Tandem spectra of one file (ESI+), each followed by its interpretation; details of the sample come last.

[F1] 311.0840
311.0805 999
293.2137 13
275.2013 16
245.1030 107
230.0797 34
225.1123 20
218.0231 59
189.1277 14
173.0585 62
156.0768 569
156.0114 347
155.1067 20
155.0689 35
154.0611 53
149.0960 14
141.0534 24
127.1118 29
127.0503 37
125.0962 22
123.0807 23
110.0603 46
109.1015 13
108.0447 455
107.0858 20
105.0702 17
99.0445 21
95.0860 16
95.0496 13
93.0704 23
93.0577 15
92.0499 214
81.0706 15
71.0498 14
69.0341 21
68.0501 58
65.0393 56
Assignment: Fragments: 156.0768 C6H10N3O2+, 156.0114 C6H6NO2S+, 108.0447 C6H6NO+. [M+H]+ of C12H14N4O4S; probably Sulfadimethoxine, COc1cc(NS(=O)(=O)c2ccc(N)cc2)nc(OC)n1 or a near isomer. RT = 232 s.
Chance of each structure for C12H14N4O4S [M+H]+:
Sulfadimethoxine, COc1cc(NS(=O)(=O)c2ccc(N)cc2)nc(OC)n1, p=0.37
Sulfadoxine, COc1ncnc(NS(=O)(=O)c2ccc(N)cc2)c1OC, p=0.11
sulphamoprine, COc1cc(OC)nc(NS(=O)(=O)c2ccc(N)cc2)n1, p=0.04
none of these, p=0.48

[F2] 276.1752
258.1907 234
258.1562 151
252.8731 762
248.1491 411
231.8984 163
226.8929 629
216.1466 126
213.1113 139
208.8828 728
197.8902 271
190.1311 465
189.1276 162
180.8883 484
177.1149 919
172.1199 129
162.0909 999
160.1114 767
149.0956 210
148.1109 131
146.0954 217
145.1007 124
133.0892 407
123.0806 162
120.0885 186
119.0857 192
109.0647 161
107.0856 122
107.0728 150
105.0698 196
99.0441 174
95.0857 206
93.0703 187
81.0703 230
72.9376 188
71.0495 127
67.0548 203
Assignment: Ion formula probably C20H22N+. This scan alone may not settle the call. RT = 233 s

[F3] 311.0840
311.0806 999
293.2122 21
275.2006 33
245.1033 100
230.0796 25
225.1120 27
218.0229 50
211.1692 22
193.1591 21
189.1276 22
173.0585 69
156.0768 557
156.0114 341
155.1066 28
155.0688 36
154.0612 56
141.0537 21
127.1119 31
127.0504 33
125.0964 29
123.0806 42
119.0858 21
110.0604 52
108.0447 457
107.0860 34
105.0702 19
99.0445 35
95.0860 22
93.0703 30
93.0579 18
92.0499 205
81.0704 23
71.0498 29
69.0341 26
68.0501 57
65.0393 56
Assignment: [M+H]+ of C12H14N4O4S; probably Sulfadimethoxine, COc1cc(NS(=O)(=O)c2ccc(N)cc2)nc(OC)n1 or a near isomer. RT = 232 s.
Chance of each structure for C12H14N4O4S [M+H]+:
Sulfadimethoxine, COc1cc(NS(=O)(=O)c2ccc(N)cc2)nc(OC)n1, p=0.37
Sulfadoxine, COc1ncnc(NS(=O)(=O)c2ccc(N)cc2)c1OC, p=0.11
sulphamoprine, COc1cc(OC)nc(NS(=O)(=O)c2ccc(N)cc2)n1, p=0.04
none of these, p=0.48

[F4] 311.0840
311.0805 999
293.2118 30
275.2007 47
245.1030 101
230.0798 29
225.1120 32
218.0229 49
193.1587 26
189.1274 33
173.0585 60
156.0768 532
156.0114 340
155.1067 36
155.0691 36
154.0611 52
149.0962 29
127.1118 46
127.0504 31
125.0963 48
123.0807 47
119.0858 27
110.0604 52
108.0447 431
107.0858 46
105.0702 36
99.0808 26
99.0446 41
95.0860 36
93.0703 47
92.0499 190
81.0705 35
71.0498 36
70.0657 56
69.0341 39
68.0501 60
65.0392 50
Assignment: Assigned ions: 156.0768 C6H10N3O2+, 108.0447 C6H6NO+. [M+H]+ of C12H14N4O4S; probably Sulfadimethoxine, COc1cc(NS(=O)(=O)c2ccc(N)cc2)nc(OC)n1 or a near isomer. RT = 233 s.
Chance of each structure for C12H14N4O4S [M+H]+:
Sulfadimethoxine, COc1cc(NS(=O)(=O)c2ccc(N)cc2)nc(OC)n1, p=0.37
Sulfadoxine, COc1ncnc(NS(=O)(=O)c2ccc(N)cc2)c1OC, p=0.11
sulphamoprine, COc1cc(OC)nc(NS(=O)(=O)c2ccc(N)cc2)n1, p=0.04
none of these, p=0.48

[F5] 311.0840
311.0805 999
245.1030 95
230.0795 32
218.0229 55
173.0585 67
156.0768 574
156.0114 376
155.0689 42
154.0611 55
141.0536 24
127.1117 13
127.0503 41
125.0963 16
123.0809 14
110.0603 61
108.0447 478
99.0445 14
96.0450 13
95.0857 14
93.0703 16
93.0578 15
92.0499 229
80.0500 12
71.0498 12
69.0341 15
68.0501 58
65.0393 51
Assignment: Fragments: 156.0768 C6H10N3O2+, 156.0114 C6H6NO2S+, 108.0447 C6H6NO+, 92.0499 C6H6N+. [M+H]+ of C12H14N4O4S; probably Sulfadimethoxine, COc1cc(NS(=O)(=O)c2ccc(N)cc2)nc(OC)n1 or a near isomer. RT = 231 s.
Chance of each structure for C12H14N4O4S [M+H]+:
Sulfadimethoxine, COc1cc(NS(=O)(=O)c2ccc(N)cc2)nc(OC)n1, p=0.37
Sulfadoxine, COc1ncnc(NS(=O)(=O)c2ccc(N)cc2)c1OC, p=0.11
sulphamoprine, COc1cc(OC)nc(NS(=O)(=O)c2ccc(N)cc2)n1, p=0.04
none of these, p=0.48

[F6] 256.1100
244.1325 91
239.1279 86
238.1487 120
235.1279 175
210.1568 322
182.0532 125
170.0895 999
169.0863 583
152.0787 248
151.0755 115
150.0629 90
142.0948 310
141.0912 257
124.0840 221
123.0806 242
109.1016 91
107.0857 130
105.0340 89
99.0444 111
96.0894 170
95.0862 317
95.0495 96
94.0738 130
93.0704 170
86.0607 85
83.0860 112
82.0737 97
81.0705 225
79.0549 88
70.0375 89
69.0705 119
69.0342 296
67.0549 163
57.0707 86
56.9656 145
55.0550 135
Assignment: Fragments with one fitting formula: 95.0862 C7H11+, 81.0705 C6H9+, 69.0342 C4H5O+. No formula scored well. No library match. RT = 231 s

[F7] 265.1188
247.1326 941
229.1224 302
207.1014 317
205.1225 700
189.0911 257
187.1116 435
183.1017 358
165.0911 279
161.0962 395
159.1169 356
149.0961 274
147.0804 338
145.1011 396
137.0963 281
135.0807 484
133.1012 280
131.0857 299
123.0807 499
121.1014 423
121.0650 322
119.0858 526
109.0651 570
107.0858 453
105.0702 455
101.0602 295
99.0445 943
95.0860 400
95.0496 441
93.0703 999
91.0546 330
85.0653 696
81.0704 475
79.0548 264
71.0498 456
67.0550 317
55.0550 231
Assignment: [M+H]+ of C13H16N2O4, probably Phenylacetylglutamine, NC(=O)CCC(NC(=O)Cc1ccccc1)C(=O)O. Likely class: Carboxylic acids and derivatives. This scan alone may not settle the call. RT = 232 s.
Chance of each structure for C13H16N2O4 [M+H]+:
Phenylacetylglutamine, NC(=O)CCC(NC(=O)Cc1ccccc1)C(=O)O, p=0.75
2-amino-5-oxo-5-[(2-phenylacetyl)amino]pentanoic acid, NC(CCC(=O)NC(=O)Cc1ccccc1)C(=O)O, p=0.03
none of these, p=0.22

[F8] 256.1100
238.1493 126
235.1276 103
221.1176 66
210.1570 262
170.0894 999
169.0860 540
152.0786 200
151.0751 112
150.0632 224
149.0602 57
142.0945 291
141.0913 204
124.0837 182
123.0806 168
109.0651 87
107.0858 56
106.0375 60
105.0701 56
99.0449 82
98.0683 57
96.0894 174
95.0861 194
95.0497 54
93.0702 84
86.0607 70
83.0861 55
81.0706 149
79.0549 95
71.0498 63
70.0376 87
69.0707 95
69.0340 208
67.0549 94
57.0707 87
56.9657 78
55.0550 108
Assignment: Fragments with one fitting formula: 95.0861 C7H11+, 81.0706 C6H9+, 69.0340 C4H5O+. No formula scored well. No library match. RT = 231 s

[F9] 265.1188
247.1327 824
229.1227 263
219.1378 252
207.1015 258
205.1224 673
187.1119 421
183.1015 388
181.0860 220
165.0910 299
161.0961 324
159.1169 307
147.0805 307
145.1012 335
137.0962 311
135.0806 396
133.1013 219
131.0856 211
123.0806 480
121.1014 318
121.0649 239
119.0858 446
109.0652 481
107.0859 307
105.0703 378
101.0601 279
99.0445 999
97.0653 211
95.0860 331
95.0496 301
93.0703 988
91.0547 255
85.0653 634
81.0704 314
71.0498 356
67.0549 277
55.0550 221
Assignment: [M+H]+ of C13H16N2O4, probably Phenylacetylglutamine, NC(=O)CCC(NC(=O)Cc1ccccc1)C(=O)O. Likely class: Carboxylic acids and derivatives. This scan alone may not settle the call. RT = 231 s.
Chance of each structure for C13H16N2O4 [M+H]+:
Phenylacetylglutamine, NC(=O)CCC(NC(=O)Cc1ccccc1)C(=O)O, p=0.75
2-amino-5-oxo-5-[(2-phenylacetyl)amino]pentanoic acid, NC(CCC(=O)NC(=O)Cc1ccccc1)C(=O)O, p=0.03
none of these, p=0.22

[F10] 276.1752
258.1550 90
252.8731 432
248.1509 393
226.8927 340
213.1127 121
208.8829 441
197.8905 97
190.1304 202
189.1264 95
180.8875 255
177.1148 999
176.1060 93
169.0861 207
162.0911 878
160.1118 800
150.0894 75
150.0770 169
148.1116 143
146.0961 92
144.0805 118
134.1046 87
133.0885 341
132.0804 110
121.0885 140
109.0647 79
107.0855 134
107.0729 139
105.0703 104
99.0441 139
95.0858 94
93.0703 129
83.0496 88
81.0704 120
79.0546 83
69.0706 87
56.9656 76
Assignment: Ion formula probably C20H22N+. This scan alone may not settle the call. RT = 232 s

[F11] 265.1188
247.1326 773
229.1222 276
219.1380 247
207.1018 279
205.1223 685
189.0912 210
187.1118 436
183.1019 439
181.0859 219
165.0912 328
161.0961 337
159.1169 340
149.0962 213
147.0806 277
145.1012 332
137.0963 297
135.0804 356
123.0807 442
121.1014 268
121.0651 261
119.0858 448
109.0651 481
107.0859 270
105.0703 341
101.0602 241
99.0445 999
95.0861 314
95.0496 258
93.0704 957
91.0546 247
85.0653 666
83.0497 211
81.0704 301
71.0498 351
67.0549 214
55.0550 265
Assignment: [M+H]+ of C13H16N2O4, probably Phenylacetylglutamine, NC(=O)CCC(NC(=O)Cc1ccccc1)C(=O)O. Likely class: Carboxylic acids and derivatives. This scan alone may not settle the call. RT = 231 s.
Chance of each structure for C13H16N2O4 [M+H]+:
Phenylacetylglutamine, NC(=O)CCC(NC(=O)Cc1ccccc1)C(=O)O, p=0.73
(2-phenylacetyl) (2S)-2,5-diamino-5-oxopentanoate, NC(=O)CCC(N)C(=O)OC(=O)Cc1ccccc1, p=0.03
NC(=O)CCC(NC(=O)C=CC1C=CC=C1)C(=O)O (in silico), p=0.03
none of these, p=0.21

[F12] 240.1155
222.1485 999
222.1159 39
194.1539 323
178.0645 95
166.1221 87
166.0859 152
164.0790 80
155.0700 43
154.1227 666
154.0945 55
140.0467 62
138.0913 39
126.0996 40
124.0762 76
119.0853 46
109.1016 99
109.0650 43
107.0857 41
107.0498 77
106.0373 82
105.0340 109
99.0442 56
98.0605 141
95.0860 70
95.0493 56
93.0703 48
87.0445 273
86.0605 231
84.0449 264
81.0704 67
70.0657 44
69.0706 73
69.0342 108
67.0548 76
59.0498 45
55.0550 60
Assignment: Fragments with one fitting formula: 86.0605 C4H8NO+, 84.0449 C4H6NO+, 69.0342 C4H5O+. No formula scored well. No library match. RT = 232 s

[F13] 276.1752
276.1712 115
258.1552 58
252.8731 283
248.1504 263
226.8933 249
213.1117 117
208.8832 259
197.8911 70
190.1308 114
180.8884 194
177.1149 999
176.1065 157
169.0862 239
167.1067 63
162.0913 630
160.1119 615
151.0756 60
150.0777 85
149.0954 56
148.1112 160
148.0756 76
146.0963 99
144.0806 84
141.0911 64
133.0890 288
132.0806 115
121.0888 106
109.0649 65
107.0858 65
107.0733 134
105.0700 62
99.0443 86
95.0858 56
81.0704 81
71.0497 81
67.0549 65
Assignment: Ion formula probably C20H22N+. This scan alone may not settle the call. RT = 231 s

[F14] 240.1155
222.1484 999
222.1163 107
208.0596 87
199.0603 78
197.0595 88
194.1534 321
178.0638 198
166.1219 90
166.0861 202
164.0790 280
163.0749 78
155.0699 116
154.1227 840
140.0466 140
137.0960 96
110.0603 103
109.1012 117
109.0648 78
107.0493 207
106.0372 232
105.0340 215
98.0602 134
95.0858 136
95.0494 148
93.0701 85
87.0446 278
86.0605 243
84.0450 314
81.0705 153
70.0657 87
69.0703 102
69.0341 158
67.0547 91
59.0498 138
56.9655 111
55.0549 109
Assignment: Fragments with one fitting formula: 86.0605 C4H8NO+, 84.0450 C4H6NO+, 69.0341 C4H5O+. No formula scored well. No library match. RT = 232 s

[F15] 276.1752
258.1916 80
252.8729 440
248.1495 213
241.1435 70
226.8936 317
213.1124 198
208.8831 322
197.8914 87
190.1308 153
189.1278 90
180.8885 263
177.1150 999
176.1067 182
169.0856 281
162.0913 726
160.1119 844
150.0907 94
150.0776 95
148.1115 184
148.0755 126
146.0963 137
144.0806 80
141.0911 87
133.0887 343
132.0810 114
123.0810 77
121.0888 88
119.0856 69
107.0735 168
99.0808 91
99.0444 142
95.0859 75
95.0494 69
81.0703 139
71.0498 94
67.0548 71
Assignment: Ion formula probably C20H22N+. This scan alone may not settle the call. RT = 231 s

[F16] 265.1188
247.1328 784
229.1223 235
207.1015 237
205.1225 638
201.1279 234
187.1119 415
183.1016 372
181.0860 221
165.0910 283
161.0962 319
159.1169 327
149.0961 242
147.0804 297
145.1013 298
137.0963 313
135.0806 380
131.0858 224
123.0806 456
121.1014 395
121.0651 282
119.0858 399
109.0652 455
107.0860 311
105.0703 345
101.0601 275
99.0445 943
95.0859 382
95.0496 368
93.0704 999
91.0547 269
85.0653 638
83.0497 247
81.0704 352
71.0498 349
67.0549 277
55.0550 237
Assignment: [M+H]+ of C13H16N2O4, probably Phenylacetylglutamine, NC(=O)CCC(NC(=O)Cc1ccccc1)C(=O)O. Likely class: Carboxylic acids and derivatives. This scan alone may not settle the call. RT = 232 s.
Chance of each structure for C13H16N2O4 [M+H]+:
Phenylacetylglutamine, NC(=O)CCC(NC(=O)Cc1ccccc1)C(=O)O, p=0.75
2-amino-5-oxo-5-[(2-phenylacetyl)amino]pentanoic acid, NC(CCC(=O)NC(=O)Cc1ccccc1)C(=O)O, p=0.03
none of these, p=0.22

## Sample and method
Source given for the study: chemicals
Instrument: Q Exactive Plus
Setting: Glass surface
Material: phenylacetyl L-glutamine
Time: 45 min
Dose: 10 uM
Title: Swabbing Project Massive Documents data
Tags: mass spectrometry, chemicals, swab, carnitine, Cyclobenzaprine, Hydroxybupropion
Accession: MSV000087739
